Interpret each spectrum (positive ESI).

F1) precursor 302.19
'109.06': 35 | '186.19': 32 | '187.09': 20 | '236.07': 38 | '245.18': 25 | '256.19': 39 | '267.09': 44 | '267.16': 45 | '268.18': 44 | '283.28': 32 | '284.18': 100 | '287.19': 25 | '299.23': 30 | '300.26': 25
Tentative composition C15H28NO5+. This scan alone may not settle the call. tR 251 s.

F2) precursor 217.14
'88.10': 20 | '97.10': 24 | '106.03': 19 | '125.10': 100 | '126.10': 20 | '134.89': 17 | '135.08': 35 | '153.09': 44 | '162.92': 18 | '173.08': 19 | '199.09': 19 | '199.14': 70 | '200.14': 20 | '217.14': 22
The ion is C11H21O4+. tR 267 s.

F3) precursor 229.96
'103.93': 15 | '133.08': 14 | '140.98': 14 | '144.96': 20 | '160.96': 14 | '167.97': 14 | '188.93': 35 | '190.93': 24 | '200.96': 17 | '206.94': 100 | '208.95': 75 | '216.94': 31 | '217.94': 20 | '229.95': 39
Likely inorganic or metal-containing ion. Estimated probability 0.65. tR 269 s.

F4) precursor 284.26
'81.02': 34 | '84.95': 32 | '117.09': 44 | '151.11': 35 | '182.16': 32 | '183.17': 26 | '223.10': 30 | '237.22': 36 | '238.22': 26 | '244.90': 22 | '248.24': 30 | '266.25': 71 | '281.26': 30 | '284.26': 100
Tentative composition C17H34NO2+. This scan alone may not settle the call. tR 283 s.

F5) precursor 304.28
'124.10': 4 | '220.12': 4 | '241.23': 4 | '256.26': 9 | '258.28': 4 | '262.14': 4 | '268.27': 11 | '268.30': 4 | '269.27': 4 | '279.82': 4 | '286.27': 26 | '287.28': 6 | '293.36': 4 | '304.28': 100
Tentative composition C17H38NO3+. This ion alone may not settle the call. tR 313 s.

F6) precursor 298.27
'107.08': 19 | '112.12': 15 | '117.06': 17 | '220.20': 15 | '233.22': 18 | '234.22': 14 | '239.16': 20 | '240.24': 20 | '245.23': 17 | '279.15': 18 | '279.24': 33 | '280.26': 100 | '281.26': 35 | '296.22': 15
Tentative composition C18H36NO2+. tR 319 s.

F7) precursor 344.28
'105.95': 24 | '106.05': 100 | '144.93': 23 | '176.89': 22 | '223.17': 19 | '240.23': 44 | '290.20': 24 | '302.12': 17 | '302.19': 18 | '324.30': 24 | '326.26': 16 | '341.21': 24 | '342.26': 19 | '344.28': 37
Tentative composition C19H38NO4+. This scan alone may not settle the call. tR 362 s.

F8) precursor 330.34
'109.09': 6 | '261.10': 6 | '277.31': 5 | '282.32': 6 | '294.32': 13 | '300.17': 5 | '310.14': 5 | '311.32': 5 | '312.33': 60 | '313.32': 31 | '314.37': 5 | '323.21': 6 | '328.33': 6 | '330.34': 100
Tentative composition C20H44NO2+. Estimated probability 0.61. tR 377 s.

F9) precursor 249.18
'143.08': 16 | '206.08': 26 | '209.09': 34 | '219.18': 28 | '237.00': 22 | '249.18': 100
The ion is C14H26NaO2+. This ion alone may not settle the call. tR 402 s.

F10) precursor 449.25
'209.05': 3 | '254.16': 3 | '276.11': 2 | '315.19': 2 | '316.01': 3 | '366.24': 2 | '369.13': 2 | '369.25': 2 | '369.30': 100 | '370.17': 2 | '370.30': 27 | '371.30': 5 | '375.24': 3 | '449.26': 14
[M+Na]+ of C20H42O7S; probably 2-[2-(2-tetradecoxyethoxy)ethoxy]ethyl hydrogen sulfate, CCCCCCCCCCCCCCOCCOCCOCCOS(=O)(=O)O or a near isomer. Estimated probability 0.76. tR 426 s.
Candidates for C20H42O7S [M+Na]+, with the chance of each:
2-[2-(2-tetradecoxyethoxy)ethoxy]ethyl hydrogen sulfate, CCCCCCCCCCCCCCOCCOCCOCCOS(=O)(=O)O 76%
something else 24%

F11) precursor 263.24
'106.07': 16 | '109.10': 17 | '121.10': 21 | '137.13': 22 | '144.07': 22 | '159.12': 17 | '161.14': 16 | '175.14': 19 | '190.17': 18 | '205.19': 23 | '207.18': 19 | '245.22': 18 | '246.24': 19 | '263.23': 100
Tentative composition C18H31O+. This scan alone may not settle the call. tR 459 s.

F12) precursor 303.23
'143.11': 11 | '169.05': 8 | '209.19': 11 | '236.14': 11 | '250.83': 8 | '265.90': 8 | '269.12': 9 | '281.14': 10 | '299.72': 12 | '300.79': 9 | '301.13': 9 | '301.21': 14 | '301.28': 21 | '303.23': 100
Tentative composition C18H32NaO2+. This ion alone may not settle the call. tR 460 s.

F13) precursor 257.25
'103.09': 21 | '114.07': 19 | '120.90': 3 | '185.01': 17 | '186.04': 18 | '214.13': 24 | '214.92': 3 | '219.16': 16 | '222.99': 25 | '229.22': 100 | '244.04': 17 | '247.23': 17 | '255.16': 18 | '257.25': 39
[M+H]+ of C16H32O2; a weak lead is Ethyl myristate, CCCCCCCCCCCCCC(=O)OCC or something close to it. tR 511 s.

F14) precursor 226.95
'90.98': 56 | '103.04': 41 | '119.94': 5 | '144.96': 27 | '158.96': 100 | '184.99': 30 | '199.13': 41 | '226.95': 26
Likely inorganic or metal-containing ion. Estimated probability 0.65. tR 528 s.

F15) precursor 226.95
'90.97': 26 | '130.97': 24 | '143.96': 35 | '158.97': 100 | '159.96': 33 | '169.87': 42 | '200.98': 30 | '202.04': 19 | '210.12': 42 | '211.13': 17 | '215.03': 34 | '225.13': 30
Likely inorganic or metal-containing ion. Estimated probability 0.65. tR 541 s.

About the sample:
Organism or sample type: Homo sapiens
Acquired on: maXis
Study design: Skin swab samples were collected from 17 facial spots of one volunteer every day for 10 days to map the skin surface chemistry over time. Beauty products used by the subject were also analysed to relate skin molecules to product exposure.
Preparation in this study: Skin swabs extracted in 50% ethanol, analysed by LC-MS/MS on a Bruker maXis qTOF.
Sample: time: day 7; material: facial skin swab
Study: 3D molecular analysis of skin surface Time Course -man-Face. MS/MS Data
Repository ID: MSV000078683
